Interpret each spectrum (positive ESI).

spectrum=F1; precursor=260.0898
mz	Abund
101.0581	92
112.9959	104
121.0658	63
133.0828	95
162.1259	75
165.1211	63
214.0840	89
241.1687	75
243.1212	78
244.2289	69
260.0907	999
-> Composition C12H15NNaO4+; not identified further. This ion alone may not settle the call. RT 2.8 min.

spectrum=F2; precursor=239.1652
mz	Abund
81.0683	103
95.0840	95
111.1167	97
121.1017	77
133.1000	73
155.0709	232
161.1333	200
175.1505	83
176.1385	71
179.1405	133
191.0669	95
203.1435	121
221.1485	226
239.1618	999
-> Losses from the precursor: 2 H2O to 203.1435. Small ions: 161.1333 C12H17+, 155.0709 C8H11O3+, 121.1017 C9H13+, 111.1167 C8H15+. RT 3.9 min.

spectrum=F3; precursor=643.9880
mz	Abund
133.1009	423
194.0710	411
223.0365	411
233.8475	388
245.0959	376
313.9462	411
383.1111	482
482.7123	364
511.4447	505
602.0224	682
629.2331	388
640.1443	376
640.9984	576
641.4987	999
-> Small ions: 133.1009 C10H13+. RT 2.4 min.

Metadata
Organism: Homo sapiens
Instrument: maXis
Study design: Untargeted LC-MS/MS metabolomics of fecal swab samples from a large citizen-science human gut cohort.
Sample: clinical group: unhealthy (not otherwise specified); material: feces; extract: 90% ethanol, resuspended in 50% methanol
Study: AmericanGut3K dataset
